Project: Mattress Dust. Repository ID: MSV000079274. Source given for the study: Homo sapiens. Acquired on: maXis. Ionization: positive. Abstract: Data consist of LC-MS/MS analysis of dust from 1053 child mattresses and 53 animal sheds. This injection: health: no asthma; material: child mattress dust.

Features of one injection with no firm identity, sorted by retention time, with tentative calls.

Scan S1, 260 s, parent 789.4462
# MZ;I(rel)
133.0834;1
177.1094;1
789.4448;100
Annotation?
Best ion formula, uncertain: C34H70NaO18+. This ion alone may not settle the call.

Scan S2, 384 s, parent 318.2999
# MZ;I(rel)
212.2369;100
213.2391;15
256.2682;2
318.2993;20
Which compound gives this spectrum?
Best ion formula, uncertain: C18H40NO3+. Estimated probability 0.88.
Peaks: 212.2369 C14H30N+; 318.2993 precursor

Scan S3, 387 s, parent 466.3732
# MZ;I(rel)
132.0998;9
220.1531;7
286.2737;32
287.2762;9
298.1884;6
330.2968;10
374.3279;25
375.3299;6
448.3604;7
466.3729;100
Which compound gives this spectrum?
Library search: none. Formula candidates: C24H52NO7+ (91% of fragment height). If C24H52NO7+: assigned ions: 448.3604 C24H50NO6+, 374.3279 C21H44NO4+, 330.2968 C19H40NO3+, 298.1884 C12H28NO7+, 286.2737 C17H36NO2+, 220.1531 C10H22NO4+. Losses from the precursor: H2O to 448.3604.
